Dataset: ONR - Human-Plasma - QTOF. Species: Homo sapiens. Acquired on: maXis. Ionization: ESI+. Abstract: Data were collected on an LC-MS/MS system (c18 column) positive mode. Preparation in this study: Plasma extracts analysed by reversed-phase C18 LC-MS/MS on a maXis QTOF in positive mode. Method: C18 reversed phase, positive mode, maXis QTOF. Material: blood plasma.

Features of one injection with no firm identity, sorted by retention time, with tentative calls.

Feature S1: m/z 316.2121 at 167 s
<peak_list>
  <pt mz="102.0916" intensity="100.0" assignment="C5H12NO+"/>
  <pt mz="123.1163" intensity="28.7" assignment="C9H15+"/>
  <pt mz="316.2109" intensity="13.2" assignment="C16H30NO5+ precursor"/>
  <pt mz="84.0811" intensity="11.7" assignment="C5H10N+"/>
  <pt mz="115.0398" intensity="11.5" assignment="C5H7O3+"/>
  <pt mz="149.0587" intensity="9.0" assignment="C9H9O2+"/>
  <pt mz="95.0845" intensity="8.9" assignment="C7H11+"/>
  <pt mz="85.0833" intensity="8.4"/>
  <pt mz="124.1189" intensity="6.3"/>
  <pt mz="105.0324" intensity="5.3"/>
  <pt mz="81.0678" intensity="4.9"/>
</peak_list>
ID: Ion formula probably C16H30NO5+. The call may need more than this one scan. (p = 0.81)

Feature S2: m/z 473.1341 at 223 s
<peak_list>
  <pt mz="471.1964" intensity="100.0"/>
  <pt mz="156.0762" intensity="64.6" assignment="C6H10N3O2+"/>
  <pt mz="473.1368" intensity="35.9" assignment="C18H25N4O9S+ precursor"/>
  <pt mz="353.0911" intensity="26.7"/>
  <pt mz="311.0802" intensity="23.6" assignment="C12H15N4O4S+"/>
  <pt mz="156.0114" intensity="19.6" assignment="C6H6NO2S+"/>
  <pt mz="108.0430" intensity="13.9" assignment="C4H4N4+•"/>
  <pt mz="218.0205" intensity="12.6"/>
  <pt mz="254.1040" intensity="11.9"/>
  <pt mz="318.0638" intensity="10.7" assignment="C12H16NO7S+"/>
  <pt mz="145.0506" intensity="8.5" assignment="C7H5N4+"/>
  <pt mz="435.2170" intensity="8.1"/>
  <pt mz="354.0951" intensity="6.2"/>
  <pt mz="245.1068" intensity="5.9"/>
  <pt mz="93.0545" intensity="5.5" assignment="C3H9O3+"/>
  <pt mz="236.0906" intensity="4.5" assignment="C12H14NO4+"/>
  <pt mz="244.0949" intensity="4.3"/>
  <pt mz="377.0876" intensity="3.9"/>
</peak_list>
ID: C18H25N4O9S+; most likely C18H24N4O9S as [M+H]+. No structure assigned. Likely class: Benzene and substituted derivatives. (p = 0.95).
Chance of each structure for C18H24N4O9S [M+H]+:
- COc1cc(NS(=O)(=O)c2ccc(NC3OC(CO)C(O)C(O)C3O)cc2)nc(OC)n1 (in silico), p=21%
- none of these, p=79%

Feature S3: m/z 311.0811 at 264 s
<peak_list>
  <pt mz="156.0767" intensity="100.0" assignment="C6H10N3O2+"/>
  <pt mz="108.0443" intensity="41.9" assignment="C6H6NO+"/>
  <pt mz="156.0113" intensity="35.0" assignment="C6H6NO2S+"/>
  <pt mz="92.0495" intensity="21.7" assignment="C6H6N+"/>
  <pt mz="311.0805" intensity="15.6" assignment="C12H15N4O4S+ precursor"/>
  <pt mz="154.0609" intensity="11.9" assignment="C6H8N3O2+"/>
  <pt mz="245.1034" intensity="11.2" assignment="C12H13N4O2+ (loss of H2O2S)"/>
  <pt mz="218.0227" intensity="8.8" assignment="C6H8N3O4S+ (loss of C6H7N)"/>
  <pt mz="173.0582" intensity="8.5"/>
  <pt mz="155.0683" intensity="7.4"/>
  <pt mz="157.0796" intensity="7.0"/>
  <pt mz="230.0800" intensity="4.8"/>
  <pt mz="141.0533" intensity="4.1"/>
  <pt mz="127.0500" intensity="3.1"/>
</peak_list>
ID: Likely Sulfadimethoxine, COc1cc(NS(=O)(=O)c2ccc(N)cc2)nc(OC)n1 (C12H14N4O4S, [M+H]+). (p = 0.79).
Chance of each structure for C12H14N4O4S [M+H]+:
- Sulfadimethoxine, COc1cc(NS(=O)(=O)c2ccc(N)cc2)nc(OC)n1, p=79%
- sulphamoprine, COc1cc(OC)nc(NS(=O)(=O)c2ccc(N)cc2)n1, p=9%
- Sulfadoxine, COc1ncnc(NS(=O)(=O)c2ccc(N)cc2)c1OC, p=5%
- none of these, p=7%

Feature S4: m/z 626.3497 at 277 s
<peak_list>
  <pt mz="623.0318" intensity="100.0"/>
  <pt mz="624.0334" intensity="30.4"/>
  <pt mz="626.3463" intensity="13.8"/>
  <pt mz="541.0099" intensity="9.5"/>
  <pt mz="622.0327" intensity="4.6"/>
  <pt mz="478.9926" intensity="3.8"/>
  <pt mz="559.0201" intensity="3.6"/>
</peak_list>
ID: Ion formula probably C32H52NO11+. This scan alone may not settle the call. Much of the strong signal is not assigned to this ion.

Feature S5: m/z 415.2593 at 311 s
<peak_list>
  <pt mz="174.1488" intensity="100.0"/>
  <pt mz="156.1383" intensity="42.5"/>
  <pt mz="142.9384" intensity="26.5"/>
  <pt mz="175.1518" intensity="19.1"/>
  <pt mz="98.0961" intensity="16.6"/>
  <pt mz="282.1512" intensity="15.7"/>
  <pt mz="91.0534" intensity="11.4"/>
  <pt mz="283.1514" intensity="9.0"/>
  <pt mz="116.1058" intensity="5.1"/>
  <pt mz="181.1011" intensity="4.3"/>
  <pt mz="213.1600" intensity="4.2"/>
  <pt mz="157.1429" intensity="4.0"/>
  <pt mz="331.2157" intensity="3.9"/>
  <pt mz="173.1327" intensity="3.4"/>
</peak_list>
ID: Low-mass fragments fit 174.1488 C9H20NO2+, 156.1383 C9H18NO+, 98.0961 C6H12N+.

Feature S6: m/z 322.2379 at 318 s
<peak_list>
  <pt mz="322.2374" intensity="100.0" assignment="C19H32NO3+ precursor"/>
  <pt mz="290.2121" intensity="51.5" assignment="C18H28NO2+ (loss of CH4O)"/>
  <pt mz="291.2156" intensity="13.1"/>
  <pt mz="179.1294" intensity="11.5" assignment="C11H17NO+•"/>
  <pt mz="262.2164" intensity="9.9" assignment="C17H28NO+ (loss of C2H4O2)"/>
  <pt mz="304.2257" intensity="6.5" assignment="C19H30NO2+ (loss of H2O)"/>
  <pt mz="136.0754" intensity="4.4" assignment="C8H10NO+"/>
  <pt mz="272.2016" intensity="4.4" assignment="C18H26NO+ (loss of CH6O2)"/>
  <pt mz="180.1348" intensity="4.1"/>
  <pt mz="192.1390" intensity="2.4" assignment="C12H18NO+"/>
  <pt mz="320.2167" intensity="2.2"/>
  <pt mz="122.0642" intensity="2.1"/>
  <pt mz="137.0748" intensity="2.0"/>
  <pt mz="220.1702" intensity="2.0"/>
  <pt mz="131.0861" intensity="1.9"/>
  <pt mz="123.0727" intensity="1.8"/>
</peak_list>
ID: Tentatively methyl 12-(5-hydroxy-6-methyl-2-pyridinyl)dodecanoate, COC(=O)CCCCCCCCCCCc1ccc(O)c(C)n1 or a related isomer (C19H31NO3, [M+H]+). (p = 0.50).
Chance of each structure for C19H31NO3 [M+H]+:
- methyl 12-(5-hydroxy-6-methyl-2-pyridinyl)dodecanoate, COC(=O)CCCCCCCCCCCc1ccc(O)c(C)n1, p=27%
- none of these, p=73%

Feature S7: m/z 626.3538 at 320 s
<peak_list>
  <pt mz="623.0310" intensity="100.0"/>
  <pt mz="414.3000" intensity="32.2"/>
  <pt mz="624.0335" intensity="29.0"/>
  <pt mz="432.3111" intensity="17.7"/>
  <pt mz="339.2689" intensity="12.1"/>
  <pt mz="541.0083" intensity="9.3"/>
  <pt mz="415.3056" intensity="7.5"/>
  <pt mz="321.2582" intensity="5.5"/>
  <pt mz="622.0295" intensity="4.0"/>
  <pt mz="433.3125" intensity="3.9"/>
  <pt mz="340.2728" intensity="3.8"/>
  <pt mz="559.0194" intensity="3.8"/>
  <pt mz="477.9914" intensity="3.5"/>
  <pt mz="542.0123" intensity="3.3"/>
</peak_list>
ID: C32H52NO11+; most likely C32H51NO11 as [M+H]+. No structure assigned. Much of the strong signal is not assigned to this ion.

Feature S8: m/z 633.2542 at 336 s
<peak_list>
  <pt mz="299.1384" intensity="100.0" assignment="C17H19N2O3+"/>
  <pt mz="633.2537" intensity="44.8" assignment="C33H37N4O9+ precursor"/>
  <pt mz="429.1664" intensity="22.3" assignment="C22H25N2O7+"/>
  <pt mz="300.1394" intensity="20.3"/>
  <pt mz="552.2269" intensity="20.2"/>
  <pt mz="427.1492" intensity="15.7" assignment="C22H23N2O7+"/>
  <pt mz="301.1219" intensity="14.7" assignment="C21H17O2+"/>
  <pt mz="472.2766" intensity="13.6"/>
  <pt mz="454.2639" intensity="11.9"/>
  <pt mz="286.1366" intensity="10.0"/>
  <pt mz="570.2370" intensity="10.0"/>
  <pt mz="327.1339" intensity="9.2" assignment="C18H19N2O4+"/>
  <pt mz="285.1254" intensity="8.9"/>
  <pt mz="614.2020" intensity="8.8"/>
  <pt mz="315.1419" intensity="6.8"/>
  <pt mz="596.1929" intensity="6.8"/>
  <pt mz="490.2895" intensity="6.5"/>
  <pt mz="571.2490" intensity="6.4"/>
</peak_list>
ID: Ion formula probably C33H37N4O9+. The call may need more than this one scan. (p = 0.69)
